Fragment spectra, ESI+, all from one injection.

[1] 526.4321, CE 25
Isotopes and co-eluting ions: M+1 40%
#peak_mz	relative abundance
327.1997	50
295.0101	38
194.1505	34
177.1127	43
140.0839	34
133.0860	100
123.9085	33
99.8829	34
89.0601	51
Ion formula probably C27H60NO8+. This scan alone may not settle the call. Retention 9 s.

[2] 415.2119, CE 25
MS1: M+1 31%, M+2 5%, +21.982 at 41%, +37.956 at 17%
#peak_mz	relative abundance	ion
220.9349	4
119.0859	100	C9H11+
83.0071	3
Ion formula probably C24H31O6+. Retention 3 s.
Possible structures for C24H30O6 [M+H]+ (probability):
Dimethyldibenzylidene sorbitol, Cc1ccc(C2OC3COC(c4ccc(C)c(C)c4)OC3C(C(O)CO)O2)cc1C 0.30
CCc1ccc(C2OC3COC(c4ccc(CC)cc4)OC3C(C(O)CO)O2)cc1 0.07
other 0.63

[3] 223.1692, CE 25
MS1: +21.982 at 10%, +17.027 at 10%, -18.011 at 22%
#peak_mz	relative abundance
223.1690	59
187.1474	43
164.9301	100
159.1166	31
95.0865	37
Composition C14H23O2+; not identified further. This scan alone may not settle the call. Retention 9 s.

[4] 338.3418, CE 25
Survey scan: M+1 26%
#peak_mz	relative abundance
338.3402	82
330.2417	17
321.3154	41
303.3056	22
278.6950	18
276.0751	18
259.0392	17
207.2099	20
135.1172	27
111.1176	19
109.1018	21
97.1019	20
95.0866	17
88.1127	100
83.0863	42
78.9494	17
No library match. Formula: undetermined. Losses from the precursor: H2O + NH3 to 303.3056. Low-mass fragments fit 135.1172 C10H15+, 111.1176 C8H15+, 109.1018 C8H13+, 97.1019 C7H13+, 95.0866 C7H11+, 88.1127 C5H14N+, 83.0863 C6H11+. Retention 5 s.

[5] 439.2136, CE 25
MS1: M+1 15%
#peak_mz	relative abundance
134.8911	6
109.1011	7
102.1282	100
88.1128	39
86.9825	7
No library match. Formula: undetermined. Low-mass fragments fit 102.1282 C6H16N+, 88.1128 C5H14N+. Retention 3 s.

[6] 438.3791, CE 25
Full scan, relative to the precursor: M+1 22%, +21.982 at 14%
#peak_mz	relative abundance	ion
295.8017	100
239.1497	100	C10H23O6+
133.0867	97
Ion formula probably C23H52NO6+. Retention 6 s.
Possible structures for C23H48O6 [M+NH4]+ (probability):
2-[2-[2-[2-(2-tridecoxyethoxy)ethoxy]ethoxy]ethoxy]ethanol, CCCCCCCCCCCCCOCCOCCOCCOCCOCCO 0.15
other 0.85

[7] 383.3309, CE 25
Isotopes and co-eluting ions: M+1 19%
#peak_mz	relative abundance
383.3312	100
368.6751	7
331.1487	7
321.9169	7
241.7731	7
Ion formula probably C27H43O+. This scan alone may not settle the call. Retention 5 s.

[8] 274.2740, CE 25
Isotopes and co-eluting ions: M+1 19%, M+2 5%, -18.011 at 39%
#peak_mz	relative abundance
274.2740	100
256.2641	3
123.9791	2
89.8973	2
Ion formula probably C16H36NO2+. Retention 5 s.

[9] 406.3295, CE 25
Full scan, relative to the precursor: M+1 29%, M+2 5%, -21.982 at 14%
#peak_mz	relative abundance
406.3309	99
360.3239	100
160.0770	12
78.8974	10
Ion formula probably C23H45NNaO3+. Retention 3 s.

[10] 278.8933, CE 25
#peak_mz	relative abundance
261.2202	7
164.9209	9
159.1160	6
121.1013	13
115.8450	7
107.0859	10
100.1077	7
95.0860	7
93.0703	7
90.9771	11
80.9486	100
Likely inorganic or metal-containing ion. This scan alone may not settle the call. The spectrum may be mixed. Retention 5 s.

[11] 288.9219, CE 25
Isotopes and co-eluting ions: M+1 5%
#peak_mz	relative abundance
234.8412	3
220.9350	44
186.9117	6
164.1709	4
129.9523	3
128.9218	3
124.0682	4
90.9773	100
Likely inorganic or metal-containing ion. Retention 9 s.

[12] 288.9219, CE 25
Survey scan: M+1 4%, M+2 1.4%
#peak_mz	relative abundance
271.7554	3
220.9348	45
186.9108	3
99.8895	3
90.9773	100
Likely inorganic or metal-containing ion. Retention 3 s.

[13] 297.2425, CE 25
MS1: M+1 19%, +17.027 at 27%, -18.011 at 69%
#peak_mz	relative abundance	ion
297.2419	26	C18H33O3+ precursor
284.1945	21
279.2311	100
261.2220	27	C18H29O+ loss of 2 H2O
243.2111	23	C18H27+ loss of 3 H2O
127.0841	22
121.1010	35	C9H13+
109.1016	36	C8H13+
95.0858	42	C7H11+
Composition C18H33O3+; not identified further. This scan alone may not settle the call. Retention 3 s.

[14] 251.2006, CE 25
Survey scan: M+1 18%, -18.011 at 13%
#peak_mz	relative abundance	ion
251.2010	100	C16H27O2+ precursor
241.9879	60
233.1906	24	C16H25O+ loss of H2O
223.9772	19
215.1800	30	C16H23+ loss of 2 H2O
159.1172	13
149.1333	11	C11H17+
149.0967	9	C10H13O+
147.1175	11	C11H15+
137.0958	9
135.1167	14	C10H15+
135.0806	22	C9H11O+
133.1014	13	C10H13+
131.0859	10	C10H11+
127.1122	13	C8H15O+
121.1014	19	C9H13+
113.0967	10	C7H13O+
109.1017	12	C8H13+
107.0861	14	C8H11+
99.0808	11	C6H11O+
97.0656	9	C6H9O+
95.0863	25	C7H11+
93.0704	16	C7H9+
85.9962	8
85.1023	8	C6H13+
83.0863	9	C6H11+
81.0707	18	C6H9+
Composition C16H27O2+; not identified further. Retention 3 s.

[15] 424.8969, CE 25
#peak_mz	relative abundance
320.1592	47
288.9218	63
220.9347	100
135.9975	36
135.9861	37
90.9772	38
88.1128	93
Likely inorganic or metal-containing ion. The spectrum may be mixed. Retention 6 s.

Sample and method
Organism or sample type: Homo sapiens
Acquired on: Thermo Q Exactive Orbitrap
Sample: a blank or control run
Medium: DMEM with 10% fetal bovine serum
Genotype: control shRNA (shNC)
Extract: methanol-chloroform lipid extraction
Material: renal cancer cells
Method: positive ion mode
Strain: RCC4
Dataset: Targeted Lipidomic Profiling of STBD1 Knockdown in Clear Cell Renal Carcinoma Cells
